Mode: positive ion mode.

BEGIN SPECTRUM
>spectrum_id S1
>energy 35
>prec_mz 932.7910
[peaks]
95.0856: 0.30 C7H11+, 97.1013: 0.08 C7H13+, 105.0697: 0.10 C8H9+
107.0855: 0.12 C8H11+, 109.1011: 0.13 C8H13+, 111.0917: 0.09
119.0853: 0.09 C9H11+, 121.1012: 0.19, 123.1166: 0.10 C9H15+
130.9001: 0.08, 133.0860: 0.14, 133.1013: 0.13
135.1170: 0.19, 147.1168: 0.09 C11H15+, 177.1117: 0.10
247.2441: 0.08, 261.2216: 0.13 C18H29O+, 265.2526: 0.09 C18H33O+
277.2166: 0.18 C18H29O2+, 278.2215: 0.10, 299.2012: 0.09 C20H27O2+
337.2754: 0.08, 339.2909: 0.25 C24H37N+•, 575.5024: 0.11 C37H67O4+
577.5201: 0.29 C37H69O4+, 599.5055: 0.34, 601.5201: 0.67 C39H69O4+
603.5356: 1.00 C39H71O4+, 605.5552: 0.14, 615.4944: 0.30 C39H67O5+
615.5358: 0.52 C40H71O4+, 617.5082: 0.14, 881.7599: 0.13
897.7900: 0.47, 903.1445: 0.10, 912.6107: 0.09
END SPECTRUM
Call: Best ion formula, uncertain: C57H106NO8+. The call may need more than this one scan. (p = 0.77) The spectrum may be mixed. Observed at 659 s.

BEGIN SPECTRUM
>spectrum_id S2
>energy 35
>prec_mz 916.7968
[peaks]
95.0854: 0.05 C7H11+, 109.1011: 0.04, 121.1011: 0.03
135.1168: 0.04, 153.1273: 0.04, 183.1380: 0.08 C11H19O2+
251.2371: 0.06 C17H31O+, 279.2319: 0.09 C18H31O2+, 339.2900: 0.04 C21H39O3+
603.5351: 0.31 C39H71O4+, 617.5139: 1.00 C39H69O5+
END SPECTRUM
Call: Best ion formula, uncertain: C57H106NO7+. Observed at 660 s.

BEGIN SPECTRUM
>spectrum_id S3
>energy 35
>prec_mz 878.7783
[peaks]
93.9168: 0.10, 95.0492: 0.10 C6H7O+, 95.0855: 0.41 C7H11+
97.1011: 0.34 C7H13+, 107.0855: 0.17 C8H11+, 109.1010: 0.20 C8H13+
121.1012: 0.20, 133.0858: 1.00, 134.0890: 0.16
135.1167: 0.20, 137.1327: 0.17 C10H17+, 177.1120: 0.38
227.2013: 0.17, 255.0937: 0.16, 277.2154: 0.17 C18H29O2+
278.0045: 0.20, 315.2895: 0.17 C19H39O3+, 502.3334: 0.19
529.6671: 0.19, 549.4889: 0.33 C35H65O4+, 557.9996: 0.23
563.5039: 0.81 C36H67O4+, 564.5081: 0.21, 565.5161: 0.50 C36H69O4+
577.5210: 0.38, 579.4905: 0.30, 591.4976: 0.55 C37H67O5+
605.5118: 0.93 C38H69O5+
END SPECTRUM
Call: C54H104NO7+; most likely C54H100O7 as [M+NH4]+. No structure assigned. Class: Glycerolipids. (p = 0.92). Observed at 661 s.

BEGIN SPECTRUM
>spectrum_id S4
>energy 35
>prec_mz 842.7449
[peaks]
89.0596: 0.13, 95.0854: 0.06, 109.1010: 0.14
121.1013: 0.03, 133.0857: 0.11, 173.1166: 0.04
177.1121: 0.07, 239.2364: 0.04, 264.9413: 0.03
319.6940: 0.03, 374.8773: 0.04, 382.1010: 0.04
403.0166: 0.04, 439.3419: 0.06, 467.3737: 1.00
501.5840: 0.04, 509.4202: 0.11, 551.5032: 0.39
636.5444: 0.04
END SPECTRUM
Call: Small ions: 109.1010 C8H13+, 95.0854 C7H11+, 89.0596 C4H9O2+. No formula scored well. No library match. Observed at 661 s.

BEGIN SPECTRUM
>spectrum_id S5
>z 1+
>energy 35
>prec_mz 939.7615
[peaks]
95.0854: 0.02 C7H11+, 109.1013: 0.02, 181.0467: 0.02
317.2092: 0.03, 335.2197: 0.06, 405.2981: 0.03
462.2964: 0.02, 475.3028: 0.03, 477.3203: 0.02
487.3777: 0.03 C31H51O4+, 489.3938: 0.06 C31H53O4+, 515.3718: 0.03
533.3835: 0.02, 561.4144: 0.02, 573.4142: 0.02
601.4459: 0.02 C37H61O6+, 605.5504: 0.05 C39H73O4+, 606.5521: 0.02
617.4771: 0.03 C38H65O6+, 627.5335: 0.05, 637.4818: 0.03 C39H66NaO5+
639.4996: 0.03, 655.4918: 0.07 C39H68NaO6+, 657.5089: 0.04 C41H69O6+
686.5469: 0.12, 699.5551: 0.06, 769.6324: 0.11
770.6403: 0.10, 781.5980: 0.03, 787.6424: 0.02
799.6431: 0.23, 811.6477: 0.02, 851.6739: 0.08 C52H92NaO7+ loss of C5H12O
921.7529: 0.53 C57H102NaO7+ loss of H2O, 922.7623: 0.03, 939.7601: 1.00 C57H104NaO8+ (precursor)
END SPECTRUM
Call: Best ion formula, uncertain: C57H104NaO8+. Observed at 660 s.

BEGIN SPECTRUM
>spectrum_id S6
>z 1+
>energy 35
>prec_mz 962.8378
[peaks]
97.1011: 0.15 C7H13+, 107.0855: 0.11 C8H11+, 109.1010: 0.23 C8H13+
119.0853: 0.07 C9H11+, 121.1010: 0.21, 123.1168: 0.08 C9H15+
135.1167: 0.23, 137.1323: 0.08 C10H17+, 149.1324: 0.12 C11H17+
161.1325: 0.09 C12H17+, 163.1483: 0.08 C12H19+, 265.2526: 0.10 C18H33O+
277.2158: 0.22 C18H29O2+, 291.2687: 0.12 C20H35O+, 330.9144: 0.07
339.2908: 0.11 C24H37N+•, 355.7044: 0.07, 402.9346: 0.07
430.1676: 0.07, 460.0250: 0.07, 467.0041: 0.07
493.3874: 0.08 C30H53O5+, 551.3169: 0.07, 577.5220: 0.10
599.5001: 0.10, 601.5187: 0.18 C39H69O4+, 603.5346: 0.98 C39H71O4+
605.5502: 0.92 C39H73O4+, 615.4980: 0.57, 617.5135: 0.48 C39H69O5+
629.4833: 0.09, 629.5505: 1.00 C41H73O4+, 631.5660: 0.18 C41H75O4+
633.5820: 0.16 C41H77O4+, 645.5453: 0.55 C41H73O5+, 911.8038: 0.28
END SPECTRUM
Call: Best ion formula, uncertain: C59H112NO8+. Observed at 661 s.

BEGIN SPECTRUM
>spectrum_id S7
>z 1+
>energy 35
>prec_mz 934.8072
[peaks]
95.0489: 0.04 C6H7O+, 95.0853: 0.15 C7H11+, 97.1009: 0.05 C7H13+
105.0696: 0.04, 107.0853: 0.07 C8H11+, 109.1009: 0.12 C8H13+
119.0853: 0.05 C9H11+, 121.1009: 0.10, 123.1166: 0.03
131.0851: 0.03, 133.1009: 0.03, 135.1165: 0.09
149.1323: 0.06 C11H17+, 151.1115: 0.04, 161.1321: 0.05 C12H17+
163.1478: 0.04 C12H19+, 175.1481: 0.03, 241.1945: 0.04
243.2104: 0.07 C18H27+, 259.2055: 0.07 C18H27O+, 261.2210: 0.16 C18H29O+
265.2521: 0.06 C18H33O+, 277.2160: 0.25 C18H29O2+, 317.2478: 0.05 C21H33O2+
339.2896: 0.11 C21H39O3+, 341.3052: 0.09 C21H41O3+, 493.3883: 0.04 C30H53O5+
599.5035: 0.25, 601.5187: 0.26 C39H69O4+, 603.5348: 0.21 C39H71O4+
605.5503: 1.00 C39H73O4+, 615.4985: 0.43, 617.5133: 0.39 C39H69O5+
759.6496: 0.04, 865.7651: 0.08, 883.7745: 0.11
END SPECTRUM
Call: Best ion formula, uncertain: C57H108NO8+. Observed at 660 s.

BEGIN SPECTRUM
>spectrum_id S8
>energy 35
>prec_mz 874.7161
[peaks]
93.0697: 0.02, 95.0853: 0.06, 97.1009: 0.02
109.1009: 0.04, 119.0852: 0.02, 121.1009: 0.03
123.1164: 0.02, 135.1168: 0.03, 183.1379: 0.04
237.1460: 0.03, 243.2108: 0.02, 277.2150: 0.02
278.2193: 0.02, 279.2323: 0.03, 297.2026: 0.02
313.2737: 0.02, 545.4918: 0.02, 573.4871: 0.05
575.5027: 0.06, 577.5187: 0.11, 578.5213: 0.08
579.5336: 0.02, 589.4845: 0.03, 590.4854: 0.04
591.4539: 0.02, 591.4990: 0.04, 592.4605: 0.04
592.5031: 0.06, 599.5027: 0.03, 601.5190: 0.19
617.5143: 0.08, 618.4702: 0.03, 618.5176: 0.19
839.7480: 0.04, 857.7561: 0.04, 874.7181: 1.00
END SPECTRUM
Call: Small ions: 123.1164 C9H15+, 119.0852 C9H11+, 109.1009 C8H13+, 97.1009 C7H13+, 95.0853 C7H11+, 93.0697 C7H9+. No formula scored well. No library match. The spectrum may be mixed. Observed at 661 s.

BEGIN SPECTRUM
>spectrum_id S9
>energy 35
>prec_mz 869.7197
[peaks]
91.0540: 0.01, 95.0853: 0.03 C7H11+, 97.1009: 0.01 C7H13+
109.1009: 0.05 C8H13+, 110.1042: 0.01, 111.0803: 0.01 C7H11O+
119.0853: 0.01 C9H11+, 121.1010: 0.01, 135.1167: 0.01
137.0957: 0.01 C9H13O+, 155.1065: 0.01 C9H15O2+, 173.1170: 0.01 C9H17O3+
265.2522: 0.01 C18H33O+, 293.2087: 0.02 C16H30NaO3+, 319.2245: 0.02 C18H32NaO3+
321.2401: 0.03 C18H34NaO3+, 467.3737: 0.09 C28H51O5+, 468.3770: 0.10
476.3831: 0.01, 493.3896: 0.13 C30H53O5+, 494.3511: 0.01
494.3929: 0.18, 509.4212: 0.02 C31H57O5+, 510.4241: 0.01
535.4365: 0.02 C33H59O5+, 536.4391: 0.03, 549.4864: 0.01
577.5190: 0.07 C37H69O4+, 578.5228: 0.13, 587.4650: 0.03
613.4806: 0.06 C37H66NaO5+, 615.4961: 0.02, 641.5116: 0.02 C39H70NaO5+
732.6237: 0.02, 750.6329: 0.01, 869.7209: 1.00 C53H98NaO7+ (precursor)
END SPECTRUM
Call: Best ion formula, uncertain: C53H98NaO7+. The spectrum may be mixed. Observed at 661 s.

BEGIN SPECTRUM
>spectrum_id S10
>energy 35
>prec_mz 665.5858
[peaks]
80.0545: 0.04, 87.0440: 0.26 C4H7O2+, 89.0596: 1.00
101.0601: 0.04, 102.0676: 0.07, 113.0596: 0.04 C6H9O2+
117.9400: 0.04, 131.0701: 0.08 C6H11O3+, 133.0858: 0.58
166.8323: 0.04, 177.1121: 0.22, 199.1253: 0.11
209.7592: 0.05, 221.1385: 0.11, 353.9901: 0.04
369.3524: 0.20 C27H45+, 391.7243: 0.04, 497.2758: 0.06
520.3555: 0.04
END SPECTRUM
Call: C45H77O3+; most likely C45H76O3 as [M+H]+. No structure assigned. Class: Steroids and steroid derivatives. (p = 0.86). Observed at 658 s.

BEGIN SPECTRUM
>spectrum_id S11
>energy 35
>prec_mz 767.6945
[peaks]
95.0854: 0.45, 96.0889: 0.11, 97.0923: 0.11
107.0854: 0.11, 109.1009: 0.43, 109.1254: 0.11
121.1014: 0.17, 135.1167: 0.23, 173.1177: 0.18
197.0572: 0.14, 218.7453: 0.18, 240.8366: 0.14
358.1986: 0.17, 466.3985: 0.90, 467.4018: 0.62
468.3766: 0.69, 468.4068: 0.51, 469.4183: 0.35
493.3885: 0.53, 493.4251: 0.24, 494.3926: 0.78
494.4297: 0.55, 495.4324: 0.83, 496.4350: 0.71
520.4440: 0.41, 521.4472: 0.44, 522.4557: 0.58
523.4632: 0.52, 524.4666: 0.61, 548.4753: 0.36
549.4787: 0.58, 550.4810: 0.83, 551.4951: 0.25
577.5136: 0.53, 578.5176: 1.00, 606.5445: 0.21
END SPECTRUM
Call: Best ion formula, uncertain: C47H92NO6+. What was isolated is the M+1 isotope of that ion. Observed at 659 s.

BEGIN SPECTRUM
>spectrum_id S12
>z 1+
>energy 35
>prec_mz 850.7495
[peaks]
89.0597: 0.21, 95.0854: 0.24 C7H11+, 102.1052: 0.12
105.9768: 0.11 CNO5+, 109.1009: 0.24 C8H13+, 133.0860: 0.22
146.9041: 0.15, 149.1325: 0.17 C11H17+, 160.8696: 0.14
165.1332: 0.15, 183.9113: 0.16, 295.1802: 0.20
328.7434: 0.21, 334.0996: 0.17, 371.0502: 0.19
493.3902: 0.24 C30H53O5+, 537.4877: 1.00 C34H65O4+, 562.5921: 0.19 C38H76NO+
577.4835: 0.96 C36H65O5+, 591.4988: 0.40 C37H67O5+, 751.2297: 0.20
END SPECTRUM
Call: Best ion formula, uncertain: C52H100NO7+. (p = 0.76). Observed at 659 s.

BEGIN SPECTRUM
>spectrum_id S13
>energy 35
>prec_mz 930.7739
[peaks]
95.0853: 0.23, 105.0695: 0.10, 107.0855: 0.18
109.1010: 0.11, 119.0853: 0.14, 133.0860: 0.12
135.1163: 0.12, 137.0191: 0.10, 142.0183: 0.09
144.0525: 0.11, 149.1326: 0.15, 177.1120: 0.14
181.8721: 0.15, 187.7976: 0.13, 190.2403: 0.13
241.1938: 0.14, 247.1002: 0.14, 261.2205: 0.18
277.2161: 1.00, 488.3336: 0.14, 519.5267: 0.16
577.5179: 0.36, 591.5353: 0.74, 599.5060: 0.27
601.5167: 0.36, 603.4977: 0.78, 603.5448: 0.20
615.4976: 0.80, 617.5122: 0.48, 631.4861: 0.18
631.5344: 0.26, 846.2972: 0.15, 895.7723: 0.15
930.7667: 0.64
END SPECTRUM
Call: Small ions: 149.1326 C11H17+, 119.0853 C9H11+, 109.1010 C8H13+, 107.0855 C8H11+, 105.0695 C8H9+, 95.0853 C7H11+. No formula scored well. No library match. Observed at 660 s.

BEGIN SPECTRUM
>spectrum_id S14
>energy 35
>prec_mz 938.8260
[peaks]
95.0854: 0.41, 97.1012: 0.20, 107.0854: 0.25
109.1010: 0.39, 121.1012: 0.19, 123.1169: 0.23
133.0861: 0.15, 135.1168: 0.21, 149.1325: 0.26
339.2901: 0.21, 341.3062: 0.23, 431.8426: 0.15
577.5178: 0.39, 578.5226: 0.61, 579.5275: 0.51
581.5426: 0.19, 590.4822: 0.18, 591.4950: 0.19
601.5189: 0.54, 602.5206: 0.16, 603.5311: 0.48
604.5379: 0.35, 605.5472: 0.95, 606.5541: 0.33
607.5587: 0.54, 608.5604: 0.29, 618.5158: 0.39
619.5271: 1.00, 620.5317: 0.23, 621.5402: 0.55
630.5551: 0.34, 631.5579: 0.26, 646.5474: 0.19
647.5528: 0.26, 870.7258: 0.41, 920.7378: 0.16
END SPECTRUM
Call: Best ion formula, uncertain: C57H110NO8+. What was isolated is the M+2 isotope of that ion. (p = 0.60). Observed at 658 s.

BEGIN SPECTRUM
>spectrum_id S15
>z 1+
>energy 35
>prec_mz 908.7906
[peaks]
93.0698: 0.12 C7H9+, 95.0854: 0.47 C7H11+, 109.1010: 0.22 C8H13+
119.0849: 0.10 C9H11+, 121.1010: 0.12, 123.1168: 0.12 C9H15+
133.0858: 0.16, 135.1168: 0.13, 261.2227: 0.17
265.1663: 0.10 C15H23NO3+•, 273.1847: 0.09 C18H25O2+, 277.2161: 0.18 C18H29O2+
278.2199: 0.10, 313.2744: 0.19 C19H37O3+, 339.2923: 0.09
341.3064: 0.09, 467.3741: 0.16 C28H51O5+, 481.3912: 0.10 C32H51NO2+•
493.3892: 0.13 C30H53O5+, 551.5035: 0.36 C35H67O4+, 575.5016: 0.40 C37H67O4+
577.5174: 0.63 C37H69O4+, 578.5254: 0.25, 579.5325: 1.00 C37H71O4+
580.5382: 0.45, 581.5413: 0.47, 590.4876: 0.15 C37H66O5+•
591.4952: 0.31 C37H67O5+, 600.4210: 0.10, 602.5223: 0.19
603.5324: 0.81 C39H71O4+, 605.5479: 0.19 C39H73O4+, 617.5141: 0.10
618.5176: 0.23, 619.5261: 0.58 C39H71O5+, 893.7136: 0.22
END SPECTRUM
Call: Best ion formula, uncertain: C55H106NO8+. Observed at 659 s.

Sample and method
Species: Homo sapiens
Mass spectrometer: Obitrap ID-X Tribrid
Study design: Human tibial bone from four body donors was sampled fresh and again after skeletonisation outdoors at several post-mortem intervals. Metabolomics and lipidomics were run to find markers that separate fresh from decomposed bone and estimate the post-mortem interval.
This injection: clinical group: deceased body donor; decomposition stage: Skeletonised; material: tibial bone; method: reversed-phase C18, positive ESI, lipidomics; time: 872 days post-mortem
Study: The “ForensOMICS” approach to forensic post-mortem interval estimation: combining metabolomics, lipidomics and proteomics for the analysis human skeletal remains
